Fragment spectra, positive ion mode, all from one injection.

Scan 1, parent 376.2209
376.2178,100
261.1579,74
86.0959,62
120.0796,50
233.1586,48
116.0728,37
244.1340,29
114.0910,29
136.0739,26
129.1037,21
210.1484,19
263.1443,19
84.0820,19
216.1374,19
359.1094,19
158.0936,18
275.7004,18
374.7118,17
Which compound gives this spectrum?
Assigned ions: 261.1579 C15H21N2O2+, 86.0959 C5H12N+. C20H30N3O4+; most likely C20H29N3O4 as [M+H]+. No structure assigned. Estimated probability 0.78. Retention 2.7 min.
Structure candidates for C20H29N3O4 [M+H]+, most likely first: Leu-Phe-Pro, CC(C)CC(N)C(=O)NC(Cc1ccccc1)C(=O)N1CCCC1C(=O)O (0.21); Ile-Phe-Pro, CCC(C)C(N)C(=O)NC(Cc1ccccc1)C(=O)N1CCCC1C(=O)O (0.20); Phe-Ile-Pro, CCC(C)C(NC(=O)C(N)Cc1ccccc1)C(=O)N1CCCC1C(=O)O (0.09); Phe-Leu-Pro, CC(C)CC(NC(=O)C(N)Cc1ccccc1)C(=O)N1CCCC1C(=O)O (0.09); CNC(C(=O)NC(Cc1ccccc1)C(=O)N1CCCC1C(=O)O)C(C)C (in silico) (0.03); other (0.38)

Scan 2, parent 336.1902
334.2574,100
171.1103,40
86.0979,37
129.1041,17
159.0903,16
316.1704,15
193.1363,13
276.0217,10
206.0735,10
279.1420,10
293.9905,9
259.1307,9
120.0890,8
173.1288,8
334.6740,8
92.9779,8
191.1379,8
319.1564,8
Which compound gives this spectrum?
Best ion formula, uncertain: C17H26N3O4+. A better scan would help confirm this. Much of the strong signal is not assigned to this ion. Retention 2.5 min.

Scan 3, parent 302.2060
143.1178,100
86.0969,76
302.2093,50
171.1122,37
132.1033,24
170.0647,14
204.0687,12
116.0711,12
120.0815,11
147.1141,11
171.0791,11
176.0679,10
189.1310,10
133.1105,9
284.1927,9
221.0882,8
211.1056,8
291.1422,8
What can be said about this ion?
Best ion formula, uncertain: C14H28N3O4+. Estimated probability 0.54. Retention 2.6 min.
Structure candidates for C14H27N3O4 [M+H]+, most likely first: Gly-Leu-Ile, CCC(C)C(NC(=O)C(CC(C)C)NC(=O)CN)C(=O)O (0.14); Gly-Leu-Leu, CC(C)CC(NC(=O)C(CC(C)C)NC(=O)CN)C(=O)O (0.08); Gly-Ile-Leu, CCC(C)C(NC(=O)CN)C(=O)NC(CC(C)C)C(=O)O (0.08); Gly-Ile-Ile, CCC(C)C(NC(=O)C(NC(=O)CN)C(C)CC)C(=O)O (0.06); other (0.64)

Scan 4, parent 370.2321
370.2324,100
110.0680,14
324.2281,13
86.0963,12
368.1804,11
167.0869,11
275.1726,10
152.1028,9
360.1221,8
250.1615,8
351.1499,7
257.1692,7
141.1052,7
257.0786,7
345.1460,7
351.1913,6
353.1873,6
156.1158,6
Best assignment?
Precursor loses CH2O2 to 324.2281. Best ion formula, uncertain: C18H32N3O5+. A better scan would help confirm this. Retention 2.4 min.

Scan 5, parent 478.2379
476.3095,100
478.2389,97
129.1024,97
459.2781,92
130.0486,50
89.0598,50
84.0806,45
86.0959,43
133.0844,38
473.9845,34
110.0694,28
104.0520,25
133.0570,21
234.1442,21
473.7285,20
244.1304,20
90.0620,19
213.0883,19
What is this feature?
Best ion formula, uncertain: C25H36NO8+. A better scan would help confirm this. Retention 2.7 min.

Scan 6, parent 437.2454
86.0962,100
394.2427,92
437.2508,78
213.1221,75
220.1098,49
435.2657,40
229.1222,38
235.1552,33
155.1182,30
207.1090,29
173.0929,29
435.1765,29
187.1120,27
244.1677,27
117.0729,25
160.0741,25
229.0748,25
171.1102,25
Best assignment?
Fragments with one fitting formula: 86.0962 C5H12N+. Possible markers: 86.0962 (leucine or isoleucine immonium). Tentative formulas, best first: C23H37N2O4S+ 0.13. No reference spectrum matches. Retention 2.6 min.

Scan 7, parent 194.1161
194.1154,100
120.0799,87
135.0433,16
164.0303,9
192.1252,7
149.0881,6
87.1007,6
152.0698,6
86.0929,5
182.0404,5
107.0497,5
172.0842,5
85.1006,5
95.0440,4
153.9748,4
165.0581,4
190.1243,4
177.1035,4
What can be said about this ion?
Precursor loses C3H9N to 135.0433. Fragments: 152.0698 C8H10NO2+, 135.0433 C8H7O2+, 120.0799 C8H10N+. C11H16NO2+; most likely C11H15NO2 as [M+H]+. No structure assigned. Estimated probability 0.76. Retention 2.5 min.
Structure candidates for C11H15NO2 [M+H]+, most likely first: Ethyl L-phenylalanate, CCOC(=O)C(N)Cc1ccccc1 (0.16); other (0.84)

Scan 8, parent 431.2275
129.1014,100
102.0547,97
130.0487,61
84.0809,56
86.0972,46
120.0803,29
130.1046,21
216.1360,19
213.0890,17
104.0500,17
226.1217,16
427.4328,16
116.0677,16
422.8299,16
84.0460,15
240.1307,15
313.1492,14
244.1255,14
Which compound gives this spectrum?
Best ion formula, uncertain: C22H31N4O5+. A better scan would help confirm this. Estimated probability 0.77. Retention 2.7 min.

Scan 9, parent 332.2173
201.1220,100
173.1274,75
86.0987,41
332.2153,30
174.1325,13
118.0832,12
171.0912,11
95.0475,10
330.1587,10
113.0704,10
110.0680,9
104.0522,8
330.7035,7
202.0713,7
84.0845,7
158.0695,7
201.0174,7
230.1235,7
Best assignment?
C15H30N3O5+; most likely C15H29N3O5 as [M+H]+. No structure assigned. A better scan would help confirm this. Estimated probability 0.90. Retention 2.7 min.

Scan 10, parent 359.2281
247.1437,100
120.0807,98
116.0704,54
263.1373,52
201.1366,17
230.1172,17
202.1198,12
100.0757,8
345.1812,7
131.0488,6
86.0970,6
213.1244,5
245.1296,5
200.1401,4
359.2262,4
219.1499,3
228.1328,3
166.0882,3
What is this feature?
Best ion formula, uncertain: C16H31N4O5+. Estimated probability 0.59. Retention 2.6 min.

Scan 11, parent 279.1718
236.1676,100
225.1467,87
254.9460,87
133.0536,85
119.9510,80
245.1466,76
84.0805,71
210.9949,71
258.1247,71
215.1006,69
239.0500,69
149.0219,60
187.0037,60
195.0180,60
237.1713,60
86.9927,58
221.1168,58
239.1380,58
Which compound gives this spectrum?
Precursor loses HNCO to 236.1676. Best ion formula, uncertain: C15H23N2O3+. A better scan would help confirm this. Retention 2.5 min.

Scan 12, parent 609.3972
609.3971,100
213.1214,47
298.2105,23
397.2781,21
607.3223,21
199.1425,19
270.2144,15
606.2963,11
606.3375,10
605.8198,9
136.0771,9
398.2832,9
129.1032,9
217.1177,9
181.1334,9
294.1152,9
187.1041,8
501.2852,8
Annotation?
C30H53N6O7+; most likely C30H52N6O7 as [M+H]+. No structure assigned. A better scan would help confirm this. Estimated probability 0.74. Retention 2.7 min.

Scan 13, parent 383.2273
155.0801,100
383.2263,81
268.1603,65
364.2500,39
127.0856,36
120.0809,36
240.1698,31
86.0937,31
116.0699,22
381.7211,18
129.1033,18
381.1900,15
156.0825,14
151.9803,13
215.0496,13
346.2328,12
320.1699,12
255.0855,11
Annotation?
C18H31N4O5+; most likely C18H30N4O5 as [M+H]+. No structure assigned. A better scan would help confirm this. Estimated probability 0.75. Retention 2.6 min.
Structure candidates for C18H30N4O5 [M+H]+, most likely first: CCC(C)C(NC(=O)C1CCCN1C(=O)CN)C(=O)N1CCCC1C(=O)O (0.14); CC(C)CC(NC(=O)C1CCCN1C(=O)CN)C(=O)N1CCCC1C(=O)O (in silico) (0.03); other (0.83)

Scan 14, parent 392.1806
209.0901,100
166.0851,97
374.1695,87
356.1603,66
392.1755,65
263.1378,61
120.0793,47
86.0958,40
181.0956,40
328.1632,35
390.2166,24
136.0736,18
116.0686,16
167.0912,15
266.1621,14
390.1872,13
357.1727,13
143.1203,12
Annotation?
Precursor loses H2O to 374.1695, 2 H2O to 356.1603, CH2O2 + H2O to 328.1632, C5H7NO3 to 263.1378. Fragments with one fitting formula: 86.0958 C5H12N+. Possible markers: 86.0958 (leucine or isoleucine immonium). Tentative formulas, best first: C19H26N3O6+ 0.71. If right, neutral C19H25N3O6, [M+H]+. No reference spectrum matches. Retention 2.6 min.

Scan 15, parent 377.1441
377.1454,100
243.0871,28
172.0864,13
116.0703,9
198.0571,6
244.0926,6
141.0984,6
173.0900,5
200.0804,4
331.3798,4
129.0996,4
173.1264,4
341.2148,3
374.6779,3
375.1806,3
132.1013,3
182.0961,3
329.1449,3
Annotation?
Tentatively Riboflavin, Cc1cc2nc3c(=O)[nH]c(=O)nc-3n(CC(O)C(O)C(O)CO)c2cc1C (C17H20N4O6, [M+H]+). Class: Pteridines and derivatives. Estimated probability 0.56. Retention 2.4 min.
Structure candidates for C17H20N4O6 [M+H]+, most likely first: Riboflavin, Cc1cc2nc3c(=O)[nH]c(=O)nc-3n(CC(O)C(O)C(O)CO)c2cc1C (0.56); Cc1ccc2c(nc3c(=O)[nH]c(=O)nc-3n2CC(O)C(O)C(O)CO)c1C (0.11); other (0.33)

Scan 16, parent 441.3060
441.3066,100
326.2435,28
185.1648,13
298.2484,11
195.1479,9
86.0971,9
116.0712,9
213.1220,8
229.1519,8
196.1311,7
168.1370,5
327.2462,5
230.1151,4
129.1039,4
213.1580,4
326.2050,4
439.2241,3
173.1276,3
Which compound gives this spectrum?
Best ion formula, uncertain: C22H41N4O5+. Estimated probability 0.65. Retention 2.8 min.

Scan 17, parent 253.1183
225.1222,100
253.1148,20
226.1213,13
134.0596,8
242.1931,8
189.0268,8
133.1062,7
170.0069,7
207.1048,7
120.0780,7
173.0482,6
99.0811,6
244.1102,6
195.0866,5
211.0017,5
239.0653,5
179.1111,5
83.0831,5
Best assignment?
Precursor loses CO to 225.1222. C12H17N2O4+; most likely C12H16N2O4 as [M+H]+. No structure assigned. A better scan would help confirm this. Estimated probability 0.72. Retention 2.5 min.

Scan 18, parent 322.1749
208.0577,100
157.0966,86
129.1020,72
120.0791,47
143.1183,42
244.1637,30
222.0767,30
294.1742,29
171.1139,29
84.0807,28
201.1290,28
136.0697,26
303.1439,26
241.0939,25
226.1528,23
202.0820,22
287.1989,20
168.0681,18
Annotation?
Fragments with one fitting formula: 84.0807 C5H10N+. Possible markers: 84.0807 (lysine or pipecolate immonium). Tentative formulas, best first: C16H24N3O4+ 0.26. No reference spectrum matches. Retention 2.5 min.

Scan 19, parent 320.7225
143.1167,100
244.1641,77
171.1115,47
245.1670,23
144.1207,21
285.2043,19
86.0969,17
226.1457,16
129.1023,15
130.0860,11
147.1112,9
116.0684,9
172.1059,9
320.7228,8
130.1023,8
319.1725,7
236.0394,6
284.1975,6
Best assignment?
Fragments with one fitting formula: 86.0969 C5H12N+. Possible markers: 86.0969 (leucine or isoleucine immonium). No confident formula. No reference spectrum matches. Retention 2.4 min.

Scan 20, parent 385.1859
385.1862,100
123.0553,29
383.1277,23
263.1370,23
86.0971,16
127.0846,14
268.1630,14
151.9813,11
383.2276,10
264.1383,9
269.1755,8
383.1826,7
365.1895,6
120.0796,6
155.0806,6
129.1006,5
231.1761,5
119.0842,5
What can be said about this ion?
Fragments with one fitting formula: 86.0971 C5H12N+. Possible markers: 86.0971 (leucine or isoleucine immonium). No confident formula. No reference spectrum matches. Retention 2.7 min.

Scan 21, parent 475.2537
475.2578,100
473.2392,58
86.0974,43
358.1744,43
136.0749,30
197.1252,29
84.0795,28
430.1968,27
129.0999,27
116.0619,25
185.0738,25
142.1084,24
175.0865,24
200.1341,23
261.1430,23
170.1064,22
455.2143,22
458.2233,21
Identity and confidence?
Precursor loses C2H7N to 430.1968. C24H35N4O6+; most likely C24H34N4O6 as [M+H]+. No structure assigned. Class: Polypeptides. A better scan would help confirm this. Estimated probability 0.93. Retention 2.5 min.
Structure candidates for C24H34N4O6 [M+H]+, most likely first: CC(C)C(N)C(=O)N1CCCC1C(=O)NC(Cc1ccc(O)cc1)C(=O)N1CCCC1C(=O)O (in silico) (0.20); other (0.80)

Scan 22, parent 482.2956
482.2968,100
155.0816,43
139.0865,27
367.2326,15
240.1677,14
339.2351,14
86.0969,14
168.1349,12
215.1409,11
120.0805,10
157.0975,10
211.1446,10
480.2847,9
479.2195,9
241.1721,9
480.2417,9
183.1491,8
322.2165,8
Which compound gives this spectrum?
C23H40N5O6+; most likely C23H39N5O6 as [M+H]+. No structure assigned. Class: Polypeptides. A better scan would help confirm this. Estimated probability 0.91. Retention 2.5 min.

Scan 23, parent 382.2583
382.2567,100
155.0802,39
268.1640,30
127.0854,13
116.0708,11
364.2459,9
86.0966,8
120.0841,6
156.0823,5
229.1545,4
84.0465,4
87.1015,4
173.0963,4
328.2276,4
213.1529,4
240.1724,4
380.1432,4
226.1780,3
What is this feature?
Precursor loses H2O to 364.2459, 3 H2O to 328.2276. Fragments with one fitting formula: 116.0708 C5H10NO2+, 86.0966 C5H12N+. Possible markers: 86.0966 (leucine or isoleucine immonium). No confident formula. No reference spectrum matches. Retention 2.6 min.

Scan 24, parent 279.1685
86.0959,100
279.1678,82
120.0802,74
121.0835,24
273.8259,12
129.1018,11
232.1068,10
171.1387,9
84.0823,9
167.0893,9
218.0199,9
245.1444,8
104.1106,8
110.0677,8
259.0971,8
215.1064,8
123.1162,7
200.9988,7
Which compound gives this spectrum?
C15H23N2O3+; most likely C15H22N2O3 as [M+H]+. No structure assigned. Class: Carboxylic acids and derivatives. Estimated probability 0.82. Retention 2.6 min.
Structure candidates for C15H22N2O3 [M+H]+, most likely first: H-Leu-Phe-OH, CC(C)CC(N)C(=O)NC(Cc1ccccc1)C(=O)O (0.34); H-Ile-Phe, CCC(C)C(N)C(=O)NC(Cc1ccccc1)C(=O)O (0.04); other (0.62)

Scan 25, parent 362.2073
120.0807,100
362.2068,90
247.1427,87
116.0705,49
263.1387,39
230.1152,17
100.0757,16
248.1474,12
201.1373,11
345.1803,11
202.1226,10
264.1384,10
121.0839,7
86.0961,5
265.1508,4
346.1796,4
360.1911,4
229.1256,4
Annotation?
Precursor loses NH3 to 345.1803. Main product ions: 263.1387 C14H19N2O3+, 247.1427 C14H19N2O2+, 230.1152 C14H16NO2+, 120.0807 C8H10N+, 116.0705 C5H10NO2+, 100.0757 C5H10NO+. Tentatively Val-Phe-Pro, CC(C)C(N)C(=O)NC(Cc1ccccc1)C(=O)N1CCCC1C(=O)O or a related isomer (C19H27N3O4, [M+H]+). Class: Carboxylic acids and derivatives. Estimated probability 0.52. Retention 2.5 min.

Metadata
Organism or sample type: Mus musculus
Mass spectrometer: maXis
Study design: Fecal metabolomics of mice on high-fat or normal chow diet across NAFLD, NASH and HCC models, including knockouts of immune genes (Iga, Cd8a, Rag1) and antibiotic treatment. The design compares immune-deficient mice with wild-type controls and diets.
Sample metadata: genotype: wild type; time: 6 months; method: reverse phase C18, ESI positive, maXis Impact HD; antibiotics: none; material: feces; extract: ethanol-water (9:1); health: NASH, obesity; strain: C57Bl/6; treatment: high-fat diet
Title: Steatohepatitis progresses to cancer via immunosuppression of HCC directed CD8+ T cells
